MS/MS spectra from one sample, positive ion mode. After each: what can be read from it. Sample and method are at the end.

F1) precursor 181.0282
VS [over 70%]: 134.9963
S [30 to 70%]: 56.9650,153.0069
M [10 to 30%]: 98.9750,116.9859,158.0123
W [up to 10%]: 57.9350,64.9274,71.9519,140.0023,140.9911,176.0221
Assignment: Reads as calcium adduct ion (CaC6H9N2O2+). Elutes at 4.0 min.

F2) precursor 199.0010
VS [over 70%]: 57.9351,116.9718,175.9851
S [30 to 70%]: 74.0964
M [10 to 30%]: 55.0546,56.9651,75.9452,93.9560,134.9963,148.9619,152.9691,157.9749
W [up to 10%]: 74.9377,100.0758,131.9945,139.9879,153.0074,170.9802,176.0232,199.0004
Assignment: Likely inorganic or metal-containing ion. Elutes at 4.0 min.

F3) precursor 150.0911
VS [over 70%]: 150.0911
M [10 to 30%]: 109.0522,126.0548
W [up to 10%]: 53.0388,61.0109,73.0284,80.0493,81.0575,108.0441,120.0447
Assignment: Losses from the precursor: C3H6 to 108.0441. Fragment formulas: 80.0493 C5H6N+, 53.0388 C4H5+. The ion is C9H12NO+. Elutes at 4.1 min.

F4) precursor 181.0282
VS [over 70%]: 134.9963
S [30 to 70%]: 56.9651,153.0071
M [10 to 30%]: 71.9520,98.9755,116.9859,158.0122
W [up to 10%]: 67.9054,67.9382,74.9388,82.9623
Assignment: Reads as calcium adduct ion (CaC6H9N2O2+). Elutes at 4.1 min.

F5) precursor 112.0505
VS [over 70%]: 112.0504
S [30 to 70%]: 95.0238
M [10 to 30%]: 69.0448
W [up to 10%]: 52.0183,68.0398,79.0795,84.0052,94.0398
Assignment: Losses from the precursor: NH3 to 95.0238, H2O to 94.0398, HNCO to 69.0448. Peaks explained: 95.0238 C4H3N2O+, 94.0398 C4H4N3+, 69.0448 C3H5N2+. Tentatively Cytosine, N=c1ccnc(O)[nH]1 (C4H5N3O, [M+H]+). Class: Diazines. Elutes at 4.1 min.
Possible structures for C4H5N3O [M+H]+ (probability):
  Cytosine, N=c1ccnc(O)[nH]1, p=0.50
  something else, p=0.50

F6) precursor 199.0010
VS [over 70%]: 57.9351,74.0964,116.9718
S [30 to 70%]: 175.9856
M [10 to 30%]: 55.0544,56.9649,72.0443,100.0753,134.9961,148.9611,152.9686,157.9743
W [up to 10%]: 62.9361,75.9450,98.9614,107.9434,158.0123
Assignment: Likely inorganic or metal-containing ion. Elutes at 4.1 min.

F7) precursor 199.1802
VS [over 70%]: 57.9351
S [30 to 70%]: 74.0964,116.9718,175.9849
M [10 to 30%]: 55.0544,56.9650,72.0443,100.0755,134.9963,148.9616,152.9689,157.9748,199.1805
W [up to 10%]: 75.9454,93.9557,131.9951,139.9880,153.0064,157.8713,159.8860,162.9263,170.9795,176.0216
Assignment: Tentative composition C11H23N2O+. This spectrum alone may not be enough to confirm it. Much of the strong signal is not assigned to this ion. Elutes at 4.2 min.

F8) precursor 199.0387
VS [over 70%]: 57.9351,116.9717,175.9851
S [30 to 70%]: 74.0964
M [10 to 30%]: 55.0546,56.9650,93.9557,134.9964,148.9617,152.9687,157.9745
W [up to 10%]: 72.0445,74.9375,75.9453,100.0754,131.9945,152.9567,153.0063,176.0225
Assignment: Likely inorganic or metal-containing ion. Elutes at 4.2 min.

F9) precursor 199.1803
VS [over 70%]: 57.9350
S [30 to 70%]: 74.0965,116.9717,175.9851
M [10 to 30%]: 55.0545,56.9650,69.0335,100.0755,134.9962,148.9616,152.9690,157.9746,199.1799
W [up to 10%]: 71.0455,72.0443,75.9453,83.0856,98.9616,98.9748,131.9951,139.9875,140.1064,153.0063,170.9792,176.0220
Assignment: Tentative composition C11H23N2O+. This spectrum alone may not be enough to confirm it. Much of the strong signal is not assigned to this ion. Elutes at 4.3 min.

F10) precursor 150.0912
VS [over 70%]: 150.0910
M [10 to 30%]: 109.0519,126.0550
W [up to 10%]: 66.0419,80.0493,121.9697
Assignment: Likely formula C9H11NO ([M+H]+, ion C9H12NO+). Elutes at 4.4 min.

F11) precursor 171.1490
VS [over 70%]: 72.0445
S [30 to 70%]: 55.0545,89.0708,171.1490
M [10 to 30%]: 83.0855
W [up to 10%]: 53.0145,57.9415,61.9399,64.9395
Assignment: Assigned ions: 89.0708 C3H9N2O+, 83.0855 C6H11+, 72.0445 C3H6NO+, 55.0545 C4H7+. Likely 3-Cyclohexyl-1,1-dimethylurea, CN(C)C(=O)NC1CCCCC1 (C9H18N2O, [M+H]+). Elutes at 4.4 min.
Possible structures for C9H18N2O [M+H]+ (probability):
  3-Cyclohexyl-1,1-dimethylurea, CN(C)C(=O)NC1CCCCC1, p=0.71
  something else, p=0.29

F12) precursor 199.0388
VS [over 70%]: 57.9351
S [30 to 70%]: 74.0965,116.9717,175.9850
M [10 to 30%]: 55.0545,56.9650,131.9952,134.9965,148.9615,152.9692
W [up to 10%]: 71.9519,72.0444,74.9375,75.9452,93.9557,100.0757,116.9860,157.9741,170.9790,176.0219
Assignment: Likely inorganic or metal-containing ion. Elutes at 4.4 min.

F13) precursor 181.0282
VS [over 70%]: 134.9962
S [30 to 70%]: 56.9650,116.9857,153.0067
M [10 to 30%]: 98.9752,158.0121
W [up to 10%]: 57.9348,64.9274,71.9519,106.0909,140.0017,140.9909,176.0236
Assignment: Reads as calcium adduct ion (CaC6H9N2O2+). Elutes at 4.4 min.

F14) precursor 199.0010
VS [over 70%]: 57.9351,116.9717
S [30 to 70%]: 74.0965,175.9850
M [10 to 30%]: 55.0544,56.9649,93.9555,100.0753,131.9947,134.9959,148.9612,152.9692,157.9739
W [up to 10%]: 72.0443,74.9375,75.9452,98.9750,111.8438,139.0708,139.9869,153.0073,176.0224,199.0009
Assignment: Likely inorganic or metal-containing ion. Elutes at 4.4 min.

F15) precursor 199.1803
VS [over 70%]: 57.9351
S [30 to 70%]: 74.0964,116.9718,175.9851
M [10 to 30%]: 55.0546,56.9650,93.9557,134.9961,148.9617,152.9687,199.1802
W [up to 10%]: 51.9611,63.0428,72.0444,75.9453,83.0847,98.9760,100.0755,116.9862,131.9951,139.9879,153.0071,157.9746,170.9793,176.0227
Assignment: Tentative composition C11H23N2O+. This spectrum alone may not be enough to confirm it. Much of the strong signal is not assigned to this ion. Elutes at 4.5 min.

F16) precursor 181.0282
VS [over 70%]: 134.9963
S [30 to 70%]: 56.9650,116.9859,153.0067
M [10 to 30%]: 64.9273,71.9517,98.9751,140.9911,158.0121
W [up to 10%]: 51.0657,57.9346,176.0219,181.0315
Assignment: Reads as calcium adduct ion (CaC6H9N2O2+). Elutes at 4.5 min.

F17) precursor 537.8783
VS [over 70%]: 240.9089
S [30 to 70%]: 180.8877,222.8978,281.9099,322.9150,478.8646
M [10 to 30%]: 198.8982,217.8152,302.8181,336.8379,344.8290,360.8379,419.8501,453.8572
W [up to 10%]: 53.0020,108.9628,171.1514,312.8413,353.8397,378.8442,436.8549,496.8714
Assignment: Likely inorganic or metal-containing ion. Elutes at 4.6 min.

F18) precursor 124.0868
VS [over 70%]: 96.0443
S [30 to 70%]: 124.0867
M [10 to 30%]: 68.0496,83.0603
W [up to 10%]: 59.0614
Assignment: Fragment formulas: 83.0603 C4H7N2+, 68.0496 C4H6N+. Likely formula C6H9N3 ([M+H]+, ion C6H10N3+). Elutes at 4.6 min.

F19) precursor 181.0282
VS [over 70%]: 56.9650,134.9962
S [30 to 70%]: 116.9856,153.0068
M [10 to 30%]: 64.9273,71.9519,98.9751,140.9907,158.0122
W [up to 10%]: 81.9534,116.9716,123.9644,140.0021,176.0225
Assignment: Reads as calcium adduct ion (CaC6H9N2O2+). Elutes at 4.7 min.

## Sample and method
Mass spectrometer: Q Exactive
Run type: pooled QC
Method: positive mode, MS2
Data set: "BeerOmics" Cold Spring Harbor metabolomics course
